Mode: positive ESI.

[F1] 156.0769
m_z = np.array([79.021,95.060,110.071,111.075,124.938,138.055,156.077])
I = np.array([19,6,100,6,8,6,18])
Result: [M+H]+ of C6H9N3O2, probably histidine, NC(Cc1c[nH]cn1)C(=O)O. Likely class: Carboxylic acids and derivatives. Estimated probability 0.89. tR 0.2 min.
Ranked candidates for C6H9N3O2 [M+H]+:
- histidine, NC(Cc1c[nH]cn1)C(=O)O 0.89
- something else 0.11
Annotated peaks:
- 95.060 C5H7N2+ (CH3NO2 lost)
- 110.071 C5H8N3+ histidine immonium
- 156.077 precursor

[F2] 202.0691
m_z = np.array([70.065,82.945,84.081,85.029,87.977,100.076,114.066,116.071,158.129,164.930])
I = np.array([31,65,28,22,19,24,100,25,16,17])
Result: Ion formula C6H13NNaO5+; adduct and structure open. A better scan would help confirm this. tR 0.2 min.

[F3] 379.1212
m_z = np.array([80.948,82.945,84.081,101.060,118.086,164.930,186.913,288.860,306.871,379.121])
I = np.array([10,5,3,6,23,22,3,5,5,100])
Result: Low-mass fragments fit 118.086 C5H12NO2+, 101.060 C5H9O2+, 84.081 C5H10N+. No confident formula. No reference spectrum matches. tR 0.3 min.

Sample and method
Species: Mus musculus
Acquired on: Q Exactive
Material: feces
Treatment: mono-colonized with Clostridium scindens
Data set: Mono-Colonized GF Reporter Mice
